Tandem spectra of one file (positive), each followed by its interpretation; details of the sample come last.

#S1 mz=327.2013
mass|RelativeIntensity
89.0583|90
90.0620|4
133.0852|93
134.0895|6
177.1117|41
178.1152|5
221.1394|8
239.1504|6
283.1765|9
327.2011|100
Best structure, with high confidence: heptaethylene glycol, OCCOCCOCCOCCOCCOCCOCCO (C14H30O8, [M+H]+). A better scan would help confirm this. Estimated probability 0.92. Observed at 140 s.
Peak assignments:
  327.2011 precursor
  177.1117 C8H17O4+ from *CCOCCOCCOCCO
  133.0852 C6H13O3+ from *CCOCCOCCO
Structure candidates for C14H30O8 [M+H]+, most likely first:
  heptaethylene glycol, OCCOCCOCCOCCOCCOCCOCCO, p=92%
  not listed, p=8%

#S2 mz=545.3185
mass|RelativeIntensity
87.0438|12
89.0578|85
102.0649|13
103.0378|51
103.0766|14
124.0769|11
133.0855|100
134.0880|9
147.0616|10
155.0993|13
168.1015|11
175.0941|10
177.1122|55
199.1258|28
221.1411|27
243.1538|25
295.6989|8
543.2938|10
Ion formula probably C24H49O13+. A better scan would help confirm this. Observed at 212 s.

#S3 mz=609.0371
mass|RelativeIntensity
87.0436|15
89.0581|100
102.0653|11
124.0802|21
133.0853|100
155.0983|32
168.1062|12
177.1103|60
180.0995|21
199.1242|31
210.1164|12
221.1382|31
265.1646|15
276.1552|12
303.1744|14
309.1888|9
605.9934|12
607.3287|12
Small ions: 102.0653 C3H8N3O+, 87.0436 C4H7O2+. Observed at 236 s.

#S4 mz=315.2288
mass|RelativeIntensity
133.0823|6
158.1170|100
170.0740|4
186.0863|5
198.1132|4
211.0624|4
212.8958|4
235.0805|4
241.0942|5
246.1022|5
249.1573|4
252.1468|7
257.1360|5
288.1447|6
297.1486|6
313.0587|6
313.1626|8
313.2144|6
Ion formula probably C16H31N2O4+. A better scan would help confirm this. Estimated probability 0.84. Observed at 135 s.
Peak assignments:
  158.1170 C8H16NO2+

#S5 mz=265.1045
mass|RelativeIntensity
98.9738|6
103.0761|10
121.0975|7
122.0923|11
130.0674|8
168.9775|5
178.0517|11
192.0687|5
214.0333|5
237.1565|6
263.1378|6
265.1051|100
The ion is C12H18NaO5+. Another ion of the same compound would help confirm this. Observed at 161 s.

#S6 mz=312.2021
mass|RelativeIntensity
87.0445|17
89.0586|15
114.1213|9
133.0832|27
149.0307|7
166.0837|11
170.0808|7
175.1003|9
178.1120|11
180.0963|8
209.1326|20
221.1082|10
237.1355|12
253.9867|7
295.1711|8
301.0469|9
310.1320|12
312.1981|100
Small ions: 89.0586 C4H9O2+, 87.0445 C4H7O2+. Often a marker: 89.0586 (polyethylene glycol unit); isomers are possible. Observed at 154 s.

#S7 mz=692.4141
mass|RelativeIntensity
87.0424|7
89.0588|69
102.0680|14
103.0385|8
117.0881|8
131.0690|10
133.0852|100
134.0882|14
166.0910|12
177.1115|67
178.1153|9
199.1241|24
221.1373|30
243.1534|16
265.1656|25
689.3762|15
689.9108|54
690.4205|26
Ion formula probably C42H54N5O4+. A better scan would help confirm this. Estimated probability 0.71. Observed at 222 s.
Peak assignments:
  265.1656 C13H21N4O2+
  103.0385 C4H7O3+

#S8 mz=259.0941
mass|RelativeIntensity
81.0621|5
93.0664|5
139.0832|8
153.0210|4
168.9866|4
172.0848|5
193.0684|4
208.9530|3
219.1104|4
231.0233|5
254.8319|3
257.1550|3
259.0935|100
Ion formula probably C13H16NaO4+. Another ion of the same compound would help confirm this. Observed at 217 s.

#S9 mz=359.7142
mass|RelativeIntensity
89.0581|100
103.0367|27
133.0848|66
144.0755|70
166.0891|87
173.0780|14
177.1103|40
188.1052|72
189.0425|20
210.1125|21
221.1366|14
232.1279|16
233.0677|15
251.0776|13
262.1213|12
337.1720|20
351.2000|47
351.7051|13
Small ions: 144.0755 C5H10N3O2+. Observed at 186 s.

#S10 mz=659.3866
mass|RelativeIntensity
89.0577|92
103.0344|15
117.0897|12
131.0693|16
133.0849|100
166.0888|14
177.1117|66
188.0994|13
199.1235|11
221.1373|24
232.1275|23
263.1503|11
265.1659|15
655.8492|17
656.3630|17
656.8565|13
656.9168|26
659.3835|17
Ion formula probably C32H51N8O7+. This spectrum alone may not be enough to confirm it. Estimated probability 0.62. Observed at 221 s.
Peak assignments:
  659.3835 precursor
  265.1659 C13H21N4O2+
  263.1503 C13H19N4O2+
  232.1275 C9H18N3O4+
  199.1235 C13H15N2+
  131.0693 C6H11O3+
Structure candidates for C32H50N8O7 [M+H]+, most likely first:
  CC(C)CC(NC(=O)C(Cc1cnc[nH]1)NC(=O)C(N)C(C)C)C(=O)N1CCCC1C(=O)N1CCCC1C(=O)N1CCCC1C(=O)O, p=18%
  CCC(C)C(NC(=O)C(Cc1cnc[nH]1)NC(=O)C(N)C(C)C)C(=O)N1CCCC1C(=O)N1CCCC1C(=O)N1CCCC1C(=O)O (in silico), p=3%
  not listed, p=79%

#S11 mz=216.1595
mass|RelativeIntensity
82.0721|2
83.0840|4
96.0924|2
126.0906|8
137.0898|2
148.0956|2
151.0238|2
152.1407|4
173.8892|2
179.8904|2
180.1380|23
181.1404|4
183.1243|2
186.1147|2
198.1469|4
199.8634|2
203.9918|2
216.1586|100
Likely formula C11H21NO3 ([M+H]+, ion C11H22NO3+). A better scan would help confirm this. Estimated probability 0.76. Observed at 160 s.
Peak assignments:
  216.1586 precursor
  180.1380 C11H18NO+
  148.0956 C6H14NO3+
  126.0906 C7H12NO+

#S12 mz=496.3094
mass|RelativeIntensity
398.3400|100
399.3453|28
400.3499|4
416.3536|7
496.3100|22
Ion formula probably C27H46NO5S+. Likely class: Steroids and steroid derivatives. Estimated probability 0.52. Observed at 215 s.
Peak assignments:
  496.3100 precursor
  416.3536 C27H46NO2+
  398.3400 C27H44NO+

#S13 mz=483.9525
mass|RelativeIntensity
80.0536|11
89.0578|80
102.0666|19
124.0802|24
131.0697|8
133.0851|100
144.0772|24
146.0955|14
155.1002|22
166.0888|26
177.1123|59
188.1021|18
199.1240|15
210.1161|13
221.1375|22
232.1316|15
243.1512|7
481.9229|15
Small ions: 146.0955 C10H12N+. Observed at 224 s.

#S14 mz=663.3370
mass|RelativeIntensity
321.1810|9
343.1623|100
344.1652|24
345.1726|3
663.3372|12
Ion formula probably C34H48N4NaO8+. Estimated probability 0.56. Observed at 209 s.

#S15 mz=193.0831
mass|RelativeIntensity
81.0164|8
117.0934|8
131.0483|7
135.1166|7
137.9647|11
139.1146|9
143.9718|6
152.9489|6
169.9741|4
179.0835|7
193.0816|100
Ion formula probably C9H14NaO3+. Another ion of the same compound would help confirm this. Observed at 146 s.

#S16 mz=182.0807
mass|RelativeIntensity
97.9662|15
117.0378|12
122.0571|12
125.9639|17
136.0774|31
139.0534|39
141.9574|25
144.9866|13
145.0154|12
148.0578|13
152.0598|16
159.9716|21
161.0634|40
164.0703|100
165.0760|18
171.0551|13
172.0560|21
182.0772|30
Likely formula C9H11NO3 ([M+H]+, ion C9H12NO3+). Some main peaks are unassigned, so the spectrum may be mixed. Observed at 138 s.

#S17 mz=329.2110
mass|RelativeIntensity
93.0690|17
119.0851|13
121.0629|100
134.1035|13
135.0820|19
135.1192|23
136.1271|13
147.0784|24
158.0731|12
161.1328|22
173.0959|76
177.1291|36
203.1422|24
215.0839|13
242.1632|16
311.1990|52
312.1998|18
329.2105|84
Likely formula C21H28O3 ([M+H]+, ion C21H29O3+). Observed at 236 s.

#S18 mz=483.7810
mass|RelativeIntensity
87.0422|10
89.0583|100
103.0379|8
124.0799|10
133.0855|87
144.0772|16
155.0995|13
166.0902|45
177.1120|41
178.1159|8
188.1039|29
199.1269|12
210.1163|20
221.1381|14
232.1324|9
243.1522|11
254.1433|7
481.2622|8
Small ions: 103.0379 C4H7O3+. Observed at 204 s.

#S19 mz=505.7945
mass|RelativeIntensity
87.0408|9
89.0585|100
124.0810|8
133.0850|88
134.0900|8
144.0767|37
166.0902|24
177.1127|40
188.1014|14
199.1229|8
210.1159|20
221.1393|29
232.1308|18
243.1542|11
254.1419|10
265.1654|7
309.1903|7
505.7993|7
Small ions: 89.0585 C4H9O2+. Often a marker: 89.0585 (polyethylene glycol unit); isomers are possible. Observed at 207 s.

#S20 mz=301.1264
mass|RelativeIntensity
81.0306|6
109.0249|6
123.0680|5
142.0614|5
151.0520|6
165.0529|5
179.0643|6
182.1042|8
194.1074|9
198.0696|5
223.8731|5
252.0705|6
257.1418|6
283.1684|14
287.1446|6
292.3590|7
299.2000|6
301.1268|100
Ion formula probably C12H22NaO7+. Another ion of the same compound would help confirm this. Observed at 143 s.

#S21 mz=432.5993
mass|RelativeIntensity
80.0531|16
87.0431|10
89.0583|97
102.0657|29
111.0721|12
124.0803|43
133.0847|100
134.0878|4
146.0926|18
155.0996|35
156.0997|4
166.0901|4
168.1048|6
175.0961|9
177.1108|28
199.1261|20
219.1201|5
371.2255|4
Small ions: 102.0657 C3H8N3O+, 87.0431 C4H7O2+. Observed at 220 s.

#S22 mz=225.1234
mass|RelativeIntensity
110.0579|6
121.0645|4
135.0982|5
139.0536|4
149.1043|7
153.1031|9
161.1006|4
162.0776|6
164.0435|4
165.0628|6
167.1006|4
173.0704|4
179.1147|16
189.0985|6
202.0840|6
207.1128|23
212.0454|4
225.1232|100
Likely formula C11H16N2O3 ([M+H]+, ion C11H17N2O3+). Observed at 137 s.

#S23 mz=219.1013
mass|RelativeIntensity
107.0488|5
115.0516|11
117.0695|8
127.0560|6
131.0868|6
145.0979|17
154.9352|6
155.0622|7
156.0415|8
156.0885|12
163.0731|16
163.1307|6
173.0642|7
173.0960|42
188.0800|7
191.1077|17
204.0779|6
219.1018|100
The ion is C13H15O3+. Observed at 217 s.

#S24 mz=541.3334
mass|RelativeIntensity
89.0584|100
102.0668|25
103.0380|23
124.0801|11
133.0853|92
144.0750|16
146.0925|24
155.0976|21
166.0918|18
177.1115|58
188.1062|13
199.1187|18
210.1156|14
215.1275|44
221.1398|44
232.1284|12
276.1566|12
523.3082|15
Small ions: 103.0380 C4H7O3+, 89.0584 C4H9O2+. Often a marker: 89.0584 (polyethylene glycol unit); isomers are possible. Observed at 231 s.

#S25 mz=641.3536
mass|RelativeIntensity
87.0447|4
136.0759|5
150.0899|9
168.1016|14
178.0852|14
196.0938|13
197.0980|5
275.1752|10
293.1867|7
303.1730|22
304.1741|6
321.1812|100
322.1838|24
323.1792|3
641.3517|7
Ion formula probably C34H49N4O8+. Another ion of the same compound would help confirm this. Estimated probability 0.80. Observed at 209 s.
Peak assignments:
  641.3517 precursor
  321.1812 C17H25N2O4+
  303.1730 C22H23O+
  293.1867 C16H25N2O3+
  275.1752 C16H23N2O2+
  178.0852 C10H12NO2+
  168.1016 C9H14NO2+
  136.0759 C8H10NO+

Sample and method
Species: Homo sapiens
MS platform: maXis
Study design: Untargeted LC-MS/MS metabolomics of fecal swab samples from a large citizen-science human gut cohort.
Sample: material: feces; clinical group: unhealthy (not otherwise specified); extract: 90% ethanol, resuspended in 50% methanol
Dataset: AmericanGut3K dataset
MassIVE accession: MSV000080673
